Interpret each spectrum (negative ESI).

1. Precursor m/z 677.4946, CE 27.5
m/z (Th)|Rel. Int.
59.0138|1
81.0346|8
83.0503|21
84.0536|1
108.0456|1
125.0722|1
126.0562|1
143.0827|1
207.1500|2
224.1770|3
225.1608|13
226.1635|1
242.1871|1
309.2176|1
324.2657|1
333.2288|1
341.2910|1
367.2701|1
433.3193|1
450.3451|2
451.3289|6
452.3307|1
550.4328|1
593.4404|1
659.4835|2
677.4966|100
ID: Ion formula probably C36H65N6O6-. Estimated probability 0.81.

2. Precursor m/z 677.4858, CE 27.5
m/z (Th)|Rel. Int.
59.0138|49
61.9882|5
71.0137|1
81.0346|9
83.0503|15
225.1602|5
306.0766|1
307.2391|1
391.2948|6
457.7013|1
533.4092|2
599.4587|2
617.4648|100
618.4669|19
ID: Precursor loses C2H4O2 to 617.4648. Low-mass fragments fit 83.0503 C5H7O-, 81.0346 C5H5O-, 59.0138 C2H3O2-.

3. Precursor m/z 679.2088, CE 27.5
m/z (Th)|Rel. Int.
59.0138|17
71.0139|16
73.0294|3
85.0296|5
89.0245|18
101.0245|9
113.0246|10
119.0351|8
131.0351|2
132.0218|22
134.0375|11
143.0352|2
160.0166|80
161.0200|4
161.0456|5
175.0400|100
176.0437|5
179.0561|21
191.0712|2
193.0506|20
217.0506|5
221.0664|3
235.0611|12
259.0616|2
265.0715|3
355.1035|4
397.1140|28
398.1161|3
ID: Fragments: 397.1140 C18H21O10-, 175.0400 C10H7O3-. [M-H]- of C28H40O19; a weak lead is COc1cc(C=CC(=O)OC2OC(CO)C(O)C(O)C2OC2OC(COC3OC(CO)C(O)C(O)C3O)C(O)C(O)C2O)ccc1O or something close to it. Likely class: Cinnamic acids and derivatives. Estimated probability 0.52.

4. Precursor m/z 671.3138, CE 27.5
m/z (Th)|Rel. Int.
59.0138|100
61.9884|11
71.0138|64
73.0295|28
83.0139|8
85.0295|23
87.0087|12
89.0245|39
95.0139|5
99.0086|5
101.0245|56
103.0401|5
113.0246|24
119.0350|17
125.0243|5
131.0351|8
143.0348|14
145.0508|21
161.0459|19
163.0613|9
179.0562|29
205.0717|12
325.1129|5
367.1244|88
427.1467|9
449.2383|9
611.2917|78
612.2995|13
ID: Peaks explained: 367.1244 C14H23O11-, 59.0138 C2H3O2-. Ion formula probably C29H51O17-. Estimated probability 0.78.

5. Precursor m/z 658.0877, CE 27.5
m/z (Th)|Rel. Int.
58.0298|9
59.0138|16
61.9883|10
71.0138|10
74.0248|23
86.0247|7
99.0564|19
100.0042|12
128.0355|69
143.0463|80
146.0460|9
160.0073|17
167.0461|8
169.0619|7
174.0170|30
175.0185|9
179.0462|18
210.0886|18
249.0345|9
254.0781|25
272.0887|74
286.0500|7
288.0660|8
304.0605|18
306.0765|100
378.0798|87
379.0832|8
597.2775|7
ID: Low-mass fragments fit 146.0460 C5H8NO4-, 143.0463 C5H7N2O3-, 128.0355 C5H6NO3-, 100.0042 C3H2NO3-, 99.0564 C4H7N2O-, 74.0248 C2H4NO2-, 71.0138 C3H3O2-, 59.0138 C2H3O2-.

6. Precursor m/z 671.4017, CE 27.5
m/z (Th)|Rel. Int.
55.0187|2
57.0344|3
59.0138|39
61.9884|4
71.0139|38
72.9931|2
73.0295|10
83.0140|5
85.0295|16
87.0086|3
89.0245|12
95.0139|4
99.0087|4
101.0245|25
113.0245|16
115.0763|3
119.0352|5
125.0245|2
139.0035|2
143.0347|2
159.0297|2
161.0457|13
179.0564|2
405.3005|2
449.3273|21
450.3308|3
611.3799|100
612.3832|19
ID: Precursor loses C2H4O2 to 611.3799. Ion formula probably C35H59O12-. Estimated probability 0.51.

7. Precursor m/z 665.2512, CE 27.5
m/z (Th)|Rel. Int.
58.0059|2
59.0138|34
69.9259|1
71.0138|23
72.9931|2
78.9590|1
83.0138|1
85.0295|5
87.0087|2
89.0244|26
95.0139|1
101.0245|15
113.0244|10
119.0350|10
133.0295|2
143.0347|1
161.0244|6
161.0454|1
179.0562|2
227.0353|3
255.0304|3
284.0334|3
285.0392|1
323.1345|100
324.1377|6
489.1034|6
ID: Candidate ion formulas, none certain: C25H45O20- 0.83; C38H37N2O9- 0.13. Top candidate: [M+HCOO]- of C24H44O18. Assuming C25H45O20-: peaks explained: 323.1345 C13H23O9-, 89.0244 C3H5O3-, 71.0138 C3H3O2-, 59.0138 C2H3O2-.

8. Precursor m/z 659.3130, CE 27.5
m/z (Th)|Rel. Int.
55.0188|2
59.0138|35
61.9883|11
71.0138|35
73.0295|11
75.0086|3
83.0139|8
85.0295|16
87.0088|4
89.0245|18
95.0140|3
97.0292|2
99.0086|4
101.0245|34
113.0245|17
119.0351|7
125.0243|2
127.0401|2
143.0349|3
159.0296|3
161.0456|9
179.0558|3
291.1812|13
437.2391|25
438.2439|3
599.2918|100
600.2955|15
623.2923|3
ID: Precursor loses C2H4O2 to 599.2918. Low-mass fragments fit 161.0456 C6H9O5-, 113.0245 C5H5O3-, 101.0245 C4H5O3-, 89.0245 C3H5O3-, 85.0295 C4H5O2-, 73.0295 C3H5O2-, 71.0138 C3H3O2-, 59.0138 C2H3O2-.

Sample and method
Study organism: Allium macrostemon
MS platform: Q Exactive
Dataset: Reference metabolome of Allium macrostemon, several tissues, redundant spectra removed
